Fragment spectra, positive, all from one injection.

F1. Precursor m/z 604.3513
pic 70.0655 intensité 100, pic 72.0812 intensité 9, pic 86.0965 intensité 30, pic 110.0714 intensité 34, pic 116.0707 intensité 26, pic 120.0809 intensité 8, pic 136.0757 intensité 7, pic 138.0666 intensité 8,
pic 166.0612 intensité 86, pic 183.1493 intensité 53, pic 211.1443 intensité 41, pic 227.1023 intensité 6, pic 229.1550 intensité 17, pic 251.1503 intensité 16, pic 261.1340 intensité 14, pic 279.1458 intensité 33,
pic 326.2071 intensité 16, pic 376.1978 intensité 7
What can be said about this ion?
By mass alone: 138.0666 C6H8N3O+, 136.0757 C8H10NO+, 120.0809 C8H10N+, 116.0707 C5H10NO2+, 110.0714 C5H8N3+, 86.0965 C5H12N+, 72.0812 C4H10N+, 70.0655 C4H8N+. Commonly read as 110.0714 (histidine immonium), 86.0965 (leucine or isoleucine immonium), 70.0655 (proline immonium), though other structures fit. No confident formula. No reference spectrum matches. Retention time: 5.5 min.

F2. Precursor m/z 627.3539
pic 70.0655 intensité 100 C4H8N+, pic 72.0811 intensité 8 C4H10N+, pic 86.0965 intensité 16 C5H12N+, pic 116.0707 intensité 7 C5H10NO2+, pic 120.0809 intensité 13 C8H10N+, pic 127.0869 intensité 17 C6H11N2O+, pic 129.1021 intensité 3, pic 155.0816 intensité 38 C7H11N2O2+,
pic 183.1487 intensité 17 C10H19N2O+, pic 211.1446 intensité 4 C11H19N2O2+, pic 217.1342 intensité 16 C13H17N2O+, pic 229.1551 intensité 53 C11H21N2O3+, pic 245.1288 intensité 7 C14H17N2O2+, pic 252.1348 intensité 3, pic 268.1655 intensité 3, pic 286.1756 intensité 14 C13H24N3O4+,
pic 337.2248 intensité 6 C17H29N4O3+, pic 383.2288 intensité 22 C18H31N4O5+
Which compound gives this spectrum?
[M+H]+ of C32H46N6O7; probably Isoleucine, L-prolyl-phenylalanyl-prolylglycyl-prolyl-, CCC(C)C(NC(=O)C1CCCN1C(=O)CNC(=O)C1CCCN1C(=O)C(Cc1ccccc1)NC(=O)C1CCCN1)C(=O)O or a near isomer. Class: Polypeptides. Retention time: 5.5 min.
Candidates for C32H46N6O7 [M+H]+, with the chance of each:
- Isoleucine, L-prolyl-phenylalanyl-prolylglycyl-prolyl-, CCC(C)C(NC(=O)C1CCCN1C(=O)CNC(=O)C1CCCN1C(=O)C(Cc1ccccc1)NC(=O)C1CCCN1)C(=O)O (0.74)
- not listed (0.26)

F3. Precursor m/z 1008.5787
pic 70.0655 intensité 100 C4H8N+, pic 72.0810 intensité 10 C4H10N+, pic 84.0444 intensité 13 C4H6NO+, pic 86.0965 intensité 15 C5H12N+, pic 101.0711 intensité 37 C4H9N2O+, pic 115.0865 intensité 16 C5H11N2O+, pic 127.0868 intensité 9 C6H11N2O+, pic 169.1335 intensité 17 C9H17N2O+,
pic 197.1288 intensité 7 C10H17N2O2+, pic 226.1185 intensité 37 C10H16N3O3+, pic 229.1549 intensité 13 C11H21N2O3+, pic 230.1135 intensité 16 C9H16N3O4+, pic 243.1341 intensité 11 C11H19N2O4+, pic 339.2044 intensité 13, pic 468.2420 intensité 7, pic 775.6578 intensité 7
Best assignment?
Ion C46H78N11O14+, likely [M+H]+ of C46H77N11O14; structure open. Retention time: 5.4 min.
Candidates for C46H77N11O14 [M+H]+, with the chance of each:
- CCC(C)C(NC(=O)C(CCC(=O)O)NC(=O)C(CC(C)C)NC(=O)C(CCC(N)=O)NC(=O)C1CCCN1C(=O)C(N)C(C)C)C(=O)NC(C(=O)N1CCCC1C(=O)NC(CC(N)=O)C(=O)O)C(C)C (0.27)
- not listed (0.73)

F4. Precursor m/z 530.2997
pic 70.0655 intensité 94 C4H8N+, pic 72.0812 intensité 7 C4H10N+, pic 86.0966 intensité 11 C5H12N+, pic 116.0705 intensité 4, pic 120.0809 intensité 18 C8H10N+, pic 127.0866 intensité 37 C6H11N2O+, pic 155.0817 intensité 33 C7H11N2O2+, pic 173.0921 intensité 6 C7H13N2O3+,
pic 183.1493 intensité 5 C10H19N2O+, pic 217.1334 intensité 4, pic 229.1550 intensité 100 C11H21N2O3+, pic 245.1301 intensité 3, pic 263.1398 intensité 13 C14H19N2O3+, pic 274.1545 intensité 3, pic 284.1400 intensité 3, pic 302.1507 intensité 4,
pic 376.2235 intensité 5 C20H30N3O4+
Best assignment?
[M+H]+ of C27H39N5O6; a weak lead is CCC(C)C(NC(=O)C1CCCN1C(=O)CNC(=O)C1CCCN1C(=O)C(N)Cc1ccccc1)C(=O)O or something close to it. Retention time: 5.5 min.
Candidates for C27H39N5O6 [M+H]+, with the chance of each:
- CCC(C)C(NC(=O)C1CCCN1C(=O)CNC(=O)C1CCCN1C(=O)C(N)Cc1ccccc1)C(=O)O (0.40)
- CC(C)CC(NC(=O)C1CCCN1C(=O)CNC(=O)C1CCCN1C(=O)C(N)Cc1ccccc1)C(=O)O (in silico) (0.04)
- not listed (0.56)

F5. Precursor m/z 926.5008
pic 70.0655 intensité 100 C4H8N+, pic 72.0810 intensité 14 C4H10N+, pic 84.0446 intensité 3, pic 86.0966 intensité 7 C5H12N+, pic 98.0603 intensité 10 C5H8NO+, pic 102.0549 intensité 3, pic 120.0810 intensité 17 C8H10N+, pic 126.0554 intensité 8 C6H8NO2+,
pic 148.0606 intensité 5 C5H10NO4+, pic 169.1337 intensité 19 C9H17N2O+, pic 195.1133 intensité 5 C10H15N2O2+, pic 197.1286 intensité 14 C10H17N2O2+, pic 209.0922 intensité 4 C10H13N2O3+, pic 217.1334 intensité 17 C13H17N2O+, pic 245.1105 intensité 5, pic 245.1293 intensité 9 C14H17N2O2+,
pic 342.1818 intensité 9 C19H24N3O3+, pic 355.1610 intensité 4
Annotation?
[M+H]+ of C45H67N9O12; a weak lead is CCC(C)C(NC(=O)C(Cc1ccccc1)NC(=O)C1CCCN1C(=O)C1CCCN1C(=O)C(N)C(C)C)C(=O)NC(CCC(N)=O)C(=O)N1CCCC1C(=O)NC(CCC(=O)O)C(=O)O or something close to it. Retention time: 5.5 min.
Candidates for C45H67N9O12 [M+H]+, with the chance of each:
- CCC(C)C(NC(=O)C(Cc1ccccc1)NC(=O)C1CCCN1C(=O)C1CCCN1C(=O)C(N)C(C)C)C(=O)NC(CCC(N)=O)C(=O)N1CCCC1C(=O)NC(CCC(=O)O)C(=O)O (0.15)
- CC(C)CC(NC(=O)C(Cc1ccccc1)NC(=O)C1CCCN1C(=O)C1CCCN1C(=O)C(N)C(C)C)C(=O)NC(CCC(N)=O)C(=O)N1CCCC1C(=O)NC(CCC(=O)O)C(=O)O (in silico) (0.04)
- not listed (0.81)

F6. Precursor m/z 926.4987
pic 70.0655 intensité 100 C4H8N+, pic 72.0811 intensité 16 C4H10N+, pic 86.0966 intensité 10 C5H12N+, pic 91.8918 intensité 3, pic 98.0602 intensité 10 C5H8NO+, pic 120.0809 intensité 23 C8H10N+, pic 126.0551 intensité 10 C6H8NO2+, pic 148.0605 intensité 5 C5H10NO4+,
pic 169.1337 intensité 25 C9H17N2O+, pic 181.0970 intensité 4, pic 195.1127 intensité 5 C10H15N2O2+, pic 197.1281 intensité 11 C10H17N2O2+, pic 209.0930 intensité 5 C10H13N2O3+, pic 217.1343 intensité 13 C13H17N2O+, pic 230.1150 intensité 3, pic 245.1099 intensité 5,
pic 245.1301 intensité 9, pic 342.1802 intensité 4
Which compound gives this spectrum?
[M+H]+ of C45H67N9O12; a weak lead is CCC(C)C(NC(=O)C(Cc1ccccc1)NC(=O)C1CCCN1C(=O)C1CCCN1C(=O)C(N)C(C)C)C(=O)NC(CCC(N)=O)C(=O)N1CCCC1C(=O)NC(CCC(=O)O)C(=O)O or something close to it. Retention time: 5.5 min.
Candidates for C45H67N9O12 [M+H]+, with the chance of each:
- CCC(C)C(NC(=O)C(Cc1ccccc1)NC(=O)C1CCCN1C(=O)C1CCCN1C(=O)C(N)C(C)C)C(=O)NC(CCC(N)=O)C(=O)N1CCCC1C(=O)NC(CCC(=O)O)C(=O)O (0.15)
- CC(C)CC(NC(=O)C(Cc1ccccc1)NC(=O)C1CCCN1C(=O)C1CCCN1C(=O)C(N)C(C)C)C(=O)NC(CCC(N)=O)C(=O)N1CCCC1C(=O)NC(CCC(=O)O)C(=O)O (in silico) (0.04)
- not listed (0.81)

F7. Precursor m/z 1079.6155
pic 70.0655 intensité 100 C4H8N+, pic 86.0966 intensité 52 C5H12N+, pic 91.8860 intensité 10, pic 98.0600 intensité 15 C5H8NO+, pic 126.0555 intensité 12 C6H8NO2+, pic 126.0912 intensité 7 C7H12NO+, pic 167.1185 intensité 13 C9H15N2O+, pic 183.1490 intensité 11 C10H19N2O+,
pic 195.1131 intensité 9 C10H15N2O2+, pic 200.1395 intensité 30 C9H18N3O2+, pic 211.1441 intensité 8 C11H19N2O2+, pic 215.1391 intensité 25 C10H19N2O3+, pic 228.1341 intensité 10 C10H18N3O3+, pic 229.1554 intensité 19 C11H21N2O3+, pic 303.2425 intensité 7 C19H31N2O+, pic 308.1971 intensité 20 C16H26N3O3+,
pic 491.6595 intensité 6, pic 851.8396 intensité 7
What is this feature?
[M+H]+ of C49H82N12O15; a weak lead is CCC(C)C(NC(=O)C(N)CC(N)=O)C(=O)N1CCCC1C(=O)N1CCCC1C(=O)NC(CC(C)C)C(=O)NC(C(=O)NC(CCC(N)=O)C(=O)NC(C(=O)N1CCCC1C(=O)NC(C(=O)O)C(C)C)C(C)O)C(C)O or something close to it. A better scan would help confirm this. Retention time: 5.4 min.
Candidates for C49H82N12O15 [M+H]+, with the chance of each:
- CCC(C)C(NC(=O)C(N)CC(N)=O)C(=O)N1CCCC1C(=O)N1CCCC1C(=O)NC(CC(C)C)C(=O)NC(C(=O)NC(CCC(N)=O)C(=O)NC(C(=O)N1CCCC1C(=O)NC(C(=O)O)C(C)C)C(C)O)C(C)O (0.20)
- not listed (0.80)

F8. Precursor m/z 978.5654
pic 70.0655 intensité 81 C4H8N+, pic 86.0967 intensité 10 C5H12N+, pic 98.0604 intensité 5 C5H8NO+, pic 115.0870 intensité 13 C5H11N2O+, pic 126.0553 intensité 6 C6H8NO2+, pic 167.1176 intensité 3, pic 173.1290 intensité 5 C8H17N2O2+, pic 195.1137 intensité 3,
pic 198.1243 intensité 6 C9H16N3O2+, pic 226.1189 intensité 48 C10H16N3O3+, pic 229.1550 intensité 58 C11H21N2O3+, pic 243.1084 intensité 3, pic 312.1653 intensité 4, pic 326.2079 intensité 100, pic 340.1616 intensité 27, pic 425.2515 intensité 4,
pic 453.2483 intensité 4, pic 641.6144 intensité 3
Annotation?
Tentative composition C45H76N11O13+. Retention time: 5.5 min.

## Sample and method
Organism: Bacteroides thetaiotaomicron
MS platform: Q Exactive
Preparation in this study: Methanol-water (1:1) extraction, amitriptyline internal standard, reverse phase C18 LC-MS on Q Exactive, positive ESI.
Sample metadata: treatment: phloretin; material: culture supernatant; strain: VPI-5482; extract: methanol-water (1:1); setting: anaerobic; method: C18 reverse phase, positive ESI, Q Exactive; dose: 100 uL; medium: diluted BHI; time: 0 h
Study: Bacteroides thetaiotaomicron
